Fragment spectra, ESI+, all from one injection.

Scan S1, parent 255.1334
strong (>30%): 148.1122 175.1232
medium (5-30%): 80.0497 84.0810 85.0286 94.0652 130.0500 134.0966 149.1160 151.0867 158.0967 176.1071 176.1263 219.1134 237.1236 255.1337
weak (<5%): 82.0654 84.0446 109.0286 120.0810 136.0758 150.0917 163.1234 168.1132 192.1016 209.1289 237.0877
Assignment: Tentatively pyrraline, NC(CCCCn1c(C=O)ccc1CO)C(=O)O (C12H18N2O4, [M+H]+). Class: Carboxylic acids and derivatives. Estimated probability 0.68. tR 0.8 min.
Annotated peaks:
  80.0497 C5H6N+
  82.0654 C5H8N+
  84.0446 C4H6NO+
  84.0810 C5H10N+
  85.0286 C4H5O2+
  94.0652 C6H8N+
  130.0500 C5H8NO3+
  134.0966 C9H12N+
  148.1122 C10H14N+
  150.0917 C9H12NO+
  151.0867 C8H11N2O+
  158.0967 C11H12N+ loss of CH7NO4
  175.1232 C11H15N2+ loss of CH4O4
  176.1071 C11H14NO+ loss of CH5NO3
  209.1289 C11H17N2O2+ loss of CH2O2
  219.1134 C12H15N2O2+ loss of 2 H2O
  237.1236 C12H17N2O3+ loss of H2O
  255.1337 C12H19N2O4+ (precursor)
Ranked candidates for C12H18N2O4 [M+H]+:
  pyrraline, NC(CCCCn1c(C=O)ccc1CO)C(=O)O 68%
  NC(CCCCc1cc(CO)[nH]c1C=O)C(=O)O 4%
  something else 28%

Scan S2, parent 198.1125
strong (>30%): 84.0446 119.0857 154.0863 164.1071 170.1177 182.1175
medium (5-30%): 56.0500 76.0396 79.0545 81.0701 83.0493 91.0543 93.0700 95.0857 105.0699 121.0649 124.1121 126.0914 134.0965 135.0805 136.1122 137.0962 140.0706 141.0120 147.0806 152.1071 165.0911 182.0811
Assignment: Composition C10H16NO3+; not identified further. Estimated probability 0.95. tR 0.8 min.
Annotated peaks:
  56.0500 C3H6N+
  76.0396 C2H6NO2+
  79.0545 C6H7+
  81.0701 C6H9+
  83.0493 C5H7O+
  84.0446 C4H6NO+
  91.0543 C7H7+
  93.0700 C7H9+
  95.0857 C7H11+
  105.0699 C8H9+ loss of C2H7NO3
  119.0857 C9H11+ loss of CH5NO3
  121.0649 C8H9O+ loss of C2H7NO2
  124.1121 C8H14N+ loss of C2H2O3
  126.0914 C7H12NO+ loss of C3H4O2
  134.0965 C9H12N+ loss of CH2O2 + H2O
  135.0805 C9H11O+ loss of CH5NO2
  136.1122 C9H14N+ loss of CH2O3
  137.0962 C9H13O+ loss of CH3NO2
  140.0706 C7H10NO2+ loss of C3H6O
  152.1071 C9H14NO+ loss of CH2O2
  154.0863 C8H12NO2+ loss of C2H4O
  170.1177 C9H16NO2+ loss of CO
  182.0811 C9H12NO3+ loss of CH4

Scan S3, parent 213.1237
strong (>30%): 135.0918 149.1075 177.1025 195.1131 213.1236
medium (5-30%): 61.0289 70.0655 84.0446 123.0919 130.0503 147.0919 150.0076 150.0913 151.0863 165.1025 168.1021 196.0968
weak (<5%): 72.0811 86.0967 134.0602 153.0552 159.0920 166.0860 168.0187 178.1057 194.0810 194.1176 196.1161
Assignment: Likely formula C10H16N2O3 ([M+H]+, ion C10H17N2O3+). This scan alone may not settle the call. Estimated probability 0.78. tR 0.8 min.
Annotated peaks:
  61.0289 C2H5O2+
  70.0655 C4H8N+
  72.0811 C4H10N+
  84.0446 C4H6NO+
  123.0919 C7H11N2+ loss of C3H6O3
  130.0503 C5H8NO3+ loss of C5H9N
  134.0602 C8H8NO+ loss of C2H9NO2
  135.0918 C8H11N2+ loss of C2H6O3
  147.0919 C9H11N2+ loss of CH6O3
  149.1075 C9H13N2+ loss of CH2O2 + H2O
  150.0913 C9H12NO+ loss of CH5NO2
  151.0863 C8H11N2O+ loss of C2H6O2
  159.0920 C10H11N2+ loss of 3 H2O
  165.1025 C9H13N2O+ loss of CH4O2
  168.1021 C9H14NO2+ loss of CH3NO
  177.1025 C10H13N2O+ loss of 2 H2O
  195.1131 C10H15N2O2+ loss of H2O
  196.0968 C10H14NO3+ loss of NH3
  213.1236 C10H17N2O3+ (precursor)

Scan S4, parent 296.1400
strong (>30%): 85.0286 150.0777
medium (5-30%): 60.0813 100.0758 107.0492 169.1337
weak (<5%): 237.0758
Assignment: By mass alone: 107.0492 C7H7O+, 100.0758 C5H10NO+, 85.0286 C4H5O2+, 60.0813 C3H10N+. tR 0.8 min.

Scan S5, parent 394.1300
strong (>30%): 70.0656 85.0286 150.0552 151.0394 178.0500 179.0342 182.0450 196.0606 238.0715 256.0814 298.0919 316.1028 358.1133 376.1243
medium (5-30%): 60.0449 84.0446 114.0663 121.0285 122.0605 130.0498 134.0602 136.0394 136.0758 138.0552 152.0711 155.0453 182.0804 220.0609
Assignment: By mass alone: 155.0453 C6H7N2O3+, 152.0711 C8H10NO2+, 138.0552 C7H8NO2+, 136.0758 C8H10NO+, 130.0498 C5H8NO3+, 122.0605 C7H8NO+, 114.0663 C4H8N3O+, 85.0286 C4H5O2+, 84.0446 C4H6NO+, 70.0656 C4H8N+, 60.0449 C2H6NO+. Candidate ion formulas, none certain: C13H25NNaO11+ (score 0.13, explains 91%). tR 0.9 min.

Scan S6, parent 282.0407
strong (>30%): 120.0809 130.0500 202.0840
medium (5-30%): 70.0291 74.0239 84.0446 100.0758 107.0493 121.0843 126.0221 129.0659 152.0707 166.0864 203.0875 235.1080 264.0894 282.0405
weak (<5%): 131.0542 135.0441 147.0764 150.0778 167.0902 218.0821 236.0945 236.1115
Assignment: Tentatively [4-(2-acetamidoethyl)phenyl] hydrogen sulfate, CC(=O)NCCc1ccc(OS(=O)(=O)O)cc1 (C10H13NO5S, [M+Na]+). Another ion of the same compound would help confirm this. Estimated probability 0.69. tR 0.9 min.
Annotated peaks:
  70.0291 C3H4NO+
  74.0239 C2H4NO2+
  84.0446 C4H6NO+
  100.0758 C5H10NO+
  107.0493 C7H7O+
  120.0809 C8H10N+
  126.0221 C2H8NO3S+
  130.0500 C5H8NO3+
  152.0707 C8H10NO2+
  166.0864 C9H12NO2+
  202.0840 C10H13NNaO2+ loss of SO3
  282.0405 C10H13NNaO5S+ (precursor)

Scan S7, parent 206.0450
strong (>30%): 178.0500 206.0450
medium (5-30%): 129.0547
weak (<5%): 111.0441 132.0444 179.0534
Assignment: Tentatively xanthurenic acid, O=C(O)c1cc(O)c2cccc(O)c2n1 (C10H7NO4, [M+H]+). Class: Quinolines and derivatives. Estimated probability 0.56. tR 0.9 min.
Annotated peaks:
  178.0500 C9H8NO3+ loss of CO
  206.0450 C10H8NO4+ (precursor)
Ranked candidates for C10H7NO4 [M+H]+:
  xanthurenic acid, O=C(O)c1cc(O)c2cccc(O)c2n1 56%
  6-hydroxykynurenic acid, O=C(O)c1cc(=O)c2cc(O)ccc2[nH]1 5%
  something else 39%

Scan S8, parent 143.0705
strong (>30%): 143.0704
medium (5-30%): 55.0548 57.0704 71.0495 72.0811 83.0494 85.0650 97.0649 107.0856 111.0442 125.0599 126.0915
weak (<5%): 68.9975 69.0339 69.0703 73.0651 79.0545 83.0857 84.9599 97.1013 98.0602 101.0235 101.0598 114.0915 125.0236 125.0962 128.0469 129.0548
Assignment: Tentative composition C7H11O3+. Estimated probability 0.54. tR 0.9 min.
Annotated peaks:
  55.0548 C4H7+ loss of C3H4O3
  57.0704 C4H9+ loss of C3H2O3
  68.9975 C3HO2+ loss of C4H10O
  69.0339 C4H5O+ loss of C3H6O2
  69.0703 C5H9+ loss of C2H2O3
  71.0495 C4H7O+ loss of C3H4O2
  73.0651 C4H9O+ loss of C3H2O2
  79.0545 C6H7+ loss of CH2O2 + H2O
  83.0494 C5H7O+ loss of C2H4O2
  85.0650 C5H9O+ loss of C2H2O2
  97.0649 C6H9O+ loss of CH2O2
  101.0235 C4H5O3+ loss of C3H6
  101.0598 C5H9O2+ loss of C2H2O
  111.0442 C6H7O2+ loss of CH4O
  125.0599 C7H9O2+ loss of H2O
  129.0548 C6H9O3+ loss of CH2
  143.0704 C7H11O3+ (precursor)

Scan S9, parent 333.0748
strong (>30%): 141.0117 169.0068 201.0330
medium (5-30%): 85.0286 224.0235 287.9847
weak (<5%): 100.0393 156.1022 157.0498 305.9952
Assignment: Likely COC(=O)Cc1cn(C2OC(CO)C(O)C2O)c(=S)[nH]c1=O (C12H16N2O7S, [M+H]+). Estimated probability 0.73. tR 0.9 min.
Annotated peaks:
  85.0286 C4H5O2+
  141.0117 C5H5N2OS+
  157.0498 C7H9O4+
  169.0068 C6H5N2O2S+
  201.0330 C7H9N2O3S+
  224.0235 C6H10NO6S+
Ranked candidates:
  COC(=O)Cc1cn(C2OC(CO)C(O)C2O)c(=S)[nH]c1=O as [M+H]+ 73%
  COC(=O)CSc1[nH]c(=O)cc[n+]1C1OC(CO)C(O)C1O as [M+H]+ 4%
  something else 23%

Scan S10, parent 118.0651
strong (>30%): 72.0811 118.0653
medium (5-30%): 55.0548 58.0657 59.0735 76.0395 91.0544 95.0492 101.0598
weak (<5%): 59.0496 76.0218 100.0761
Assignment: Tentative composition C8H8N+. tR 0.9 min.

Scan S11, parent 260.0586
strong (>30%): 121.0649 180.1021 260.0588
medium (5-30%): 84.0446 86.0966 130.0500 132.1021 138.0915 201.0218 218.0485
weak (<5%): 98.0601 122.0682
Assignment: Likely [4-(2-acetamidoethyl)phenyl] hydrogen sulfate, CC(=O)NCCc1ccc(OS(=O)(=O)O)cc1 (C10H13NO5S, [M+H]+). Estimated probability 0.74. tR 1.0 min.
Annotated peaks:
  84.0446 C4H6NO+
  121.0649 C8H9O+
  130.0500 C5H8NO3+
  138.0915 C8H12NO+
  180.1021 C10H14NO2+ loss of SO3
  201.0218 C8H9O4S+ loss of C2H5NO
  218.0485 C8H12NO4S+ loss of C2H2O
  260.0588 C10H14NO5S+ (precursor)
Ranked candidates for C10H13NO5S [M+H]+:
  [4-(2-acetamidoethyl)phenyl] hydrogen sulfate, CC(=O)NCCc1ccc(OS(=O)(=O)O)cc1 74%
  something else 26%

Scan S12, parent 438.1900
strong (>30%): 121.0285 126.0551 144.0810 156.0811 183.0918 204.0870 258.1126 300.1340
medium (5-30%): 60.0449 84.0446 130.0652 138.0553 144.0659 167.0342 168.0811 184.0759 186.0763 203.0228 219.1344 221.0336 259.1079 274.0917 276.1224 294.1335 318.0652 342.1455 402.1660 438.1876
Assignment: By mass alone: 156.0811 C11H10N+, 144.0810 C10H10N+, 144.0659 C6H10NO3+, 138.0553 C7H8NO2+, 130.0652 C9H8N+, 126.0551 C6H8NO2+, 84.0446 C4H6NO+, 60.0449 C2H6NO+. Candidate ion formulas, none certain: C17H32N3O8S+ (score 0.11, explains 100%). tR 1.0 min.

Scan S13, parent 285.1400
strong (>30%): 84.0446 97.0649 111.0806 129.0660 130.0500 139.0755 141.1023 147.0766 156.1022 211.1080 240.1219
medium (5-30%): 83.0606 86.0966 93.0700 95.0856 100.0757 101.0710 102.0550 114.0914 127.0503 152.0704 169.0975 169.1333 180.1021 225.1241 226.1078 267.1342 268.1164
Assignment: By mass alone: 169.0975 C8H13N2O2+, 156.1022 C8H14NO2+, 147.0766 C5H11N2O3+, 129.0660 C5H9N2O2+, 127.0503 C5H7N2O2+, 114.0914 C6H12NO+, 102.0550 C4H8NO2+, 101.0710 C4H9N2O+, 95.0856 C7H11+, 93.0700 C7H9+, 86.0966 C5H12N+, 84.0446 C4H6NO+, 83.0606 C4H7N2+. tR 1.0 min.

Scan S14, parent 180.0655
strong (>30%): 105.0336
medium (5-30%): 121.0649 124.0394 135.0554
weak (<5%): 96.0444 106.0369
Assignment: Likely Hippuric acid, O=C(O)CNC(=O)c1ccccc1 (C9H9NO3, [M+H]+). Estimated probability 0.89. tR 1.0 min.
Annotated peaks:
  96.0444 C5H6NO+ loss of C4H4O2
  105.0336 C7H5O+ benzoyl
  121.0649 C8H9O+ loss of CHNO2
  124.0394 C6H6NO2+ loss of C3H4O
Ranked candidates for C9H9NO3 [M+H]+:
  Hippuric acid, O=C(O)CNC(=O)c1ccccc1 89%
  something else 11%

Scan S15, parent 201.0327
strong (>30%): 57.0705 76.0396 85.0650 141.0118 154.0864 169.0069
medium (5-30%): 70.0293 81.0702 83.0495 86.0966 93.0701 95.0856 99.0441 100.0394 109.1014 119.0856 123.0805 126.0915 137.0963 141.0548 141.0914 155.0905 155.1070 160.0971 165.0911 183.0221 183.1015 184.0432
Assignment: Likely formula C7H8N2O3S ([M+H]+, ion C7H9N2O3S+). Estimated probability 0.79. tR 1.0 min.
Annotated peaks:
  57.0705 C4H9+
  70.0293 C3H4NO+
  76.0396 C2H6NO2+
  81.0702 C6H9+
  83.0495 C5H7O+
  85.0650 C5H9O+
  93.0701 C7H9+
  99.0441 C5H7O2+
  100.0394 C4H6NO2+
  141.0118 C5H5N2OS+ loss of C2H4O2
  141.0548 C7H9O3+ loss of N2S
  169.0069 C6H5N2O2S+ loss of CH4O
  183.0221 C7H7N2O2S+ loss of H2O

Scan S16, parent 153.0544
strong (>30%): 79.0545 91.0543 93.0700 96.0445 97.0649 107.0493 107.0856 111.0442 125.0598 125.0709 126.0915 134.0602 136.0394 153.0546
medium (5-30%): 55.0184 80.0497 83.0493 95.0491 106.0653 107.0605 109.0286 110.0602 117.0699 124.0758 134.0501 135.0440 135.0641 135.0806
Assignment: Composition C8H9O3+; not identified further. tR 1.0 min.

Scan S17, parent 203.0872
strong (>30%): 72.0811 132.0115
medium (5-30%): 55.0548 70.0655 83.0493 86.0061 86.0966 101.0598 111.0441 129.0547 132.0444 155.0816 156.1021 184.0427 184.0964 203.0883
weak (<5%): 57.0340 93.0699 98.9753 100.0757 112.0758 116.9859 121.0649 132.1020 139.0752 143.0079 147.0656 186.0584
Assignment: By mass alone: 72.0811 C4H10N+, 70.0655 C4H8N+, 55.0548 C4H7+. tR 1.0 min.

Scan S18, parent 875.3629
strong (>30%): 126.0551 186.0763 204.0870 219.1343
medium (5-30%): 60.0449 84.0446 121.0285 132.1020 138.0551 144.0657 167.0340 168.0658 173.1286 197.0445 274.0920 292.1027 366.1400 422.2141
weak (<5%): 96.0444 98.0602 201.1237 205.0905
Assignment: Tentative composition C34H59N4O22+. Estimated probability 0.68. tR 1.0 min.
Annotated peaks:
  60.0449 C2H6NO+
  84.0446 C4H6NO+
  121.0285 C7H5O2+
  126.0551 C6H8NO2+
  132.1020 C6H14NO2+
  138.0551 C7H8NO2+
  144.0657 C6H10NO3+
  167.0340 C8H7O4+
  168.0658 C8H10NO3+
  173.1286 C8H17N2O2+
  186.0763 C8H12NO4+
  197.0445 C9H9O5+
  204.0870 C8H14NO5+
  219.1343 C9H19N2O4+
  274.0920 C11H16NO7+
  292.1027 C11H18NO8+
  366.1400 C14H24NO10+
  422.2141 C17H32N3O9+

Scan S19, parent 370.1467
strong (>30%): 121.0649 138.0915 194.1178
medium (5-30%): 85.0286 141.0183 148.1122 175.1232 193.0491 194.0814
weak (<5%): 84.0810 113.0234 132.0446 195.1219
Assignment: Tentative composition C15H25NNaO8+. Another ion of the same compound would help confirm this. Estimated probability 0.82. tR 1.0 min.
Annotated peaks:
  85.0286 C4H5O2+
  121.0649 C8H9O+
  132.0446 C8H6NO+
  138.0915 C8H12NO+
  141.0183 C6H5O4+
  148.1122 C10H14N+
  193.0491 C10H9O4+
  194.0814 C10H12NO3+
  194.1178 C11H16NO2+

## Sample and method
Species: Homo sapiens
Mass spectrometer: Q Exactive
Study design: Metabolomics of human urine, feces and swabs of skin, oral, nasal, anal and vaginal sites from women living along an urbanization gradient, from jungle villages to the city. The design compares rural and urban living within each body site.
Clinical group: healthy
Material: urine
Method: C18 positive ESI, Q Exactive
Extract: methanol
Project: Amerindians UrbanizationGradient
Keywords: feces, urine, skin, urban
MassIVE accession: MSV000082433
